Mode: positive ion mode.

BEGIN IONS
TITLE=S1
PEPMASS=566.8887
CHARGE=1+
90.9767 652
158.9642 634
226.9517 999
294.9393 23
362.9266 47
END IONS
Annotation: Reads as inorganic or metal-containing ion. Confidence 0.80. Eluted at 0.3 min.

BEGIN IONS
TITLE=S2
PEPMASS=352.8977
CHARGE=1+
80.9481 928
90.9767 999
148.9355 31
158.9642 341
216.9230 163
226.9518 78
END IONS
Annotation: Reads as inorganic or metal-containing ion. Confidence 0.80. Eluted at 0.3 min.

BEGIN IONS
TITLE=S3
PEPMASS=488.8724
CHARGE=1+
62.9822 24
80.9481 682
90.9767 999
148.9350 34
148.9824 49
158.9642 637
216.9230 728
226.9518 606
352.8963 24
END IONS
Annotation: Reads as inorganic or metal-containing ion. Confidence 0.80. Eluted at 0.3 min.

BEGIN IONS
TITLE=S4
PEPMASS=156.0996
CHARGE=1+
58.0657 53 C3H8N+ (C3H7NaO2 lost)
86.0603 38
110.0714 338
111.0656 133
112.0758 25
127.0605 282
128.0683 999 C4H11NNaO2+ (C2H4 lost)
138.0914 32
156.1004 344 precursor
END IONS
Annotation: C6H15NNaO2+; most likely C6H15NO2 as [M+Na]+. No structure assigned. This ion alone may not settle the call. Confidence 0.74. Eluted at 0.3 min.

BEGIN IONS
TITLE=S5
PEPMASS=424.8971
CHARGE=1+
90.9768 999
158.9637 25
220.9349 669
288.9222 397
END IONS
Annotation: Reads as inorganic or metal-containing ion. A better scan would help confirm this. Confidence 0.78. Eluted at 0.3 min.

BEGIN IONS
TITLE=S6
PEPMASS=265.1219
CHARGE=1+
55.0548 22
56.0500 40 C3H6N+
62.9822 64
72.0811 425 C4H10N+ (C6H11NO4S lost)
74.0240 185 C2H4NO2+ (C8H17NO2S lost)
75.0266 117 C3H7S+ (C7H14N2O4 lost)
84.0445 28
84.0810 22
102.0551 26
119.0216 29
122.0577 87
130.0500 174 C5H8NO3+ (C5H13NOS lost)
149.0268 65 C5H9O3S+ (C5H12N2O lost)
166.0535 999 C5H12NO3S+ (C5H9NO lost)
166.0849 76
201.1235 278 C9H17N2O3+ (CH4OS lost)
265.1216 301 precursor
END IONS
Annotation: Tentatively CC(C)C(N)C(=O)NC(CC[S+](C)[O-])C(=O)O or a related isomer (C10H20N2O4S, [M+H]+). Class: Carboxylic acids and derivatives. Confidence 0.63. Eluted at 0.4 min.
Possible structures for C10H20N2O4S [M+H]+ (probability): 63% CC(C)C(N)C(=O)NC(CC[S+](C)[O-])C(=O)O; 37% other

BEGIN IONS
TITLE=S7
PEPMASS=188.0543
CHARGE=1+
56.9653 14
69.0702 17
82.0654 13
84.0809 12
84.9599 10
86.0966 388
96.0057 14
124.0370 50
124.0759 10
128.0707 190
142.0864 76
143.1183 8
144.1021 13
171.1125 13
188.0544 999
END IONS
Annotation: Ion formula C6H7N5NaO+; adduct and structure open. This ion alone may not settle the call. Eluted at 0.4 min.

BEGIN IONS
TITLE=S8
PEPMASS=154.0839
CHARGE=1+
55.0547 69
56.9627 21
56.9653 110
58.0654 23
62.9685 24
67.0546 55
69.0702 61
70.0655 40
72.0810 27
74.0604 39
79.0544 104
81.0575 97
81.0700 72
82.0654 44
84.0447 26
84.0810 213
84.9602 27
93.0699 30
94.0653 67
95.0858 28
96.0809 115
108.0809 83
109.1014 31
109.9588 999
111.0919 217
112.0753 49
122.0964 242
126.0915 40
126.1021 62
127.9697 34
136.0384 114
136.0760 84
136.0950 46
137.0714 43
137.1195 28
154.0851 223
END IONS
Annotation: Ion formula C6H13NNaO2+; adduct and structure open. This ion alone may not settle the call. Eluted at 0.4 min.

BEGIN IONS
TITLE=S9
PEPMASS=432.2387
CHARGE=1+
56.9653 49
70.0655 92
72.0811 27
84.0446 41
84.0810 142
86.0966 64
129.1024 85
136.0757 20
160.0642 33
176.0663 28
188.0595 57
189.0435 68
206.0702 175
207.0547 39
224.0809 215
301.1436 159 C18H21O4+ (C6H13NO2 lost)
302.1277 33
319.1544 999 C18H23O5+ (C6H11NO lost)
337.1647 135 C18H25O6+ (C6H9N lost)
342.1706 118 C20H24NO4+ (C4H10O2 lost)
432.2411 25 precursor
END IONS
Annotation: C24H34NO6+; most likely C24H30O6 as [M+NH4]+. No structure assigned. A better scan would help confirm this. Confidence 0.86. Eluted at 0.4 min.

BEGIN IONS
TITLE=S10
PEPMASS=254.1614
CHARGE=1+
70.0654 23
125.0710 28
167.1181 75 C9H15N2O+ (C2H5N3O lost)
194.1290 152 C10H16N3O+ (CH4N2O lost)
195.1130 999 C10H15N2O2+ (CH5N3 lost)
237.1348 60 C11H17N4O2+ (NH3 lost)
254.1614 858 precursor
END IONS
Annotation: Tentatively Verpacamide A, NC(N)=NCCCC1NC(=O)C2CCCN2C1=O or a related isomer (C11H19N5O2, [M+H]+). Class: Carboxylic acids and derivatives. Confidence 0.60. Eluted at 0.4 min.
Possible structures for C11H19N5O2 [M+H]+ (probability): 60% Verpacamide A, NC(N)=NCCCC1NC(=O)C2CCCN2C1=O; 40% other

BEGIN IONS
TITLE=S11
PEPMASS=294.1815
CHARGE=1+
84.0810 999 C5H10N+
101.1074 60 C5H13N2+ (C10H11NO3 lost)
120.0808 33
129.1023 267 C6H13N2O+ (C9H11NO2 lost)
130.0864 39
147.1129 91 C6H15N2O2+ (C9H9NO lost)
277.1549 90 C15H21N2O3+ (NH3 lost)
294.1815 158 precursor
END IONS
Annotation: Tentatively Lysylphenylalanine, NCCCCC(N)C(=O)NC(Cc1ccccc1)C(=O)O or a related isomer (C15H23N3O3, [M+H]+). Class: Carboxylic acids and derivatives. Confidence 0.53. Eluted at 0.4 min.
Possible structures for C15H23N3O3 [M+H]+ (probability): 44% Lysylphenylalanine, NCCCCC(N)C(=O)NC(Cc1ccccc1)C(=O)O; 6% phenylalanyllysine, NCCCCC(NC(=O)C(N)Cc1ccccc1)C(=O)O; 50% other

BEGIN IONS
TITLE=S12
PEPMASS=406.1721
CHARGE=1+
60.0562 171
70.0655 100 C4H8N+
72.0811 116 C4H10N+
112.0871 41 C5H10N3+
114.1027 158 C5H12N3+
116.0707 92 C5H10NO2+
130.0976 42 C5H12N3O+
131.1293 375 C5H15N4+
157.1086 56 C6H13N4O+
158.0926 89 C6H12N3O2+
175.1192 999 C6H15N4O2+
204.0658 30
232.0607 139 C12H10NO4+ (C6H14N4O2 lost)
249.0872 29
406.1725 418 precursor
END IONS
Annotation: C18H24N5O6+; most likely C18H23N5O6 as [M+H]+. No structure assigned. Class: Carboxylic acids and derivatives. Confidence 0.87. Eluted at 0.5 min.

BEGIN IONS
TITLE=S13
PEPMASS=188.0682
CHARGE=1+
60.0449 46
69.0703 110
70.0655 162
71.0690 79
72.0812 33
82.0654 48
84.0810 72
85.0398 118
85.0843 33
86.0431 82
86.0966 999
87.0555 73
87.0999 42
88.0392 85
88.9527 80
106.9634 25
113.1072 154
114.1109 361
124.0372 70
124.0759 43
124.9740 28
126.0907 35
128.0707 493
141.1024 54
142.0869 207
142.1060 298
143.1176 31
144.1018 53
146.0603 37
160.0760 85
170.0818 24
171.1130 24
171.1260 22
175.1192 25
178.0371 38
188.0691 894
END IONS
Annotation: Tentative composition C9H11NNaO2+. This ion alone may not settle the call. Eluted at 0.5 min.

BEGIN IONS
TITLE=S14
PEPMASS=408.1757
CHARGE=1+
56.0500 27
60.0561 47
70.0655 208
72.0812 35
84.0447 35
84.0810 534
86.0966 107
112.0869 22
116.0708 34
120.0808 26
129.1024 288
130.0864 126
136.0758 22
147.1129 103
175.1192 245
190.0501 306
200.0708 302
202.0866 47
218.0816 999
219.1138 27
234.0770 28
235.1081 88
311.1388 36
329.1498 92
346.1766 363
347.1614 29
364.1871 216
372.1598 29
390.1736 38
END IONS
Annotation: Losses from the precursor: CO2 to 364.1871. Small ions: 147.1129 C6H15N2O2+, 130.0864 C6H12NO2+, 129.1024 C6H13N2O+, 86.0966 C5H12N+, 84.0810 C5H10N+, 70.0655 C4H8N+. Possible markers: 84.0810 (lysine or pipecolate immonium), 70.0655 (proline immonium). Eluted at 0.6 min.

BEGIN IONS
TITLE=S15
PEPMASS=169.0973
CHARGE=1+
70.0655 552 C4H8N+ pyrrolinium (proline/pyrrolidine immonium)
72.0447 46 C3H6NO+ (C5H7NO lost)
84.0810 39 C5H10N+ (C3H3NO2 lost)
96.0809 25 C6H10N+ (C2H3NO2 lost)
98.0602 140 C5H8NO+ (C3H5NO lost)
99.0919 12
113.1075 22 C6H13N2+ (C2O2 lost)
121.0843 54
123.0914 14
141.1024 74 C7H13N2O+ (CO lost)
151.0866 22
152.0706 15
152.1435 18
169.0974 999 precursor
END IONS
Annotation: [M+H]+ of C8H12N2O2, probably Cyclo(-Ala-Pro), CC1N=C(O)C2CCCN2C1=O. Class: Carboxylic acids and derivatives. Confidence 0.70. Eluted at 0.6 min.
Possible structures for C8H12N2O2 [M+H]+ (probability): 70% Cyclo(-Ala-Pro), CC1N=C(O)C2CCCN2C1=O; 30% other

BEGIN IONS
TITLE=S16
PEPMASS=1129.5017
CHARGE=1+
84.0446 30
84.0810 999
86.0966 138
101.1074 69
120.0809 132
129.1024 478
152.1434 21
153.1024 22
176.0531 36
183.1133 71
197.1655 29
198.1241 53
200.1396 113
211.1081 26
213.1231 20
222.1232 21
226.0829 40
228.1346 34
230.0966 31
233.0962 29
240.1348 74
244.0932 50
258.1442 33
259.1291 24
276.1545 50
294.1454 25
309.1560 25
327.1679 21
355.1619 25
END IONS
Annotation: Small ions: 129.1024 C6H13N2O+, 120.0809 C8H10N+, 101.1074 C5H13N2+, 86.0966 C5H12N+, 84.0810 C5H10N+. Possible markers: 84.0810 (lysine or pipecolate immonium). Eluted at 0.6 min.

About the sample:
Study organism: Bacteria
Instrument: Q Exactive
Strain: JB182
Data set: Cheese culture extracts 20190516
Accession: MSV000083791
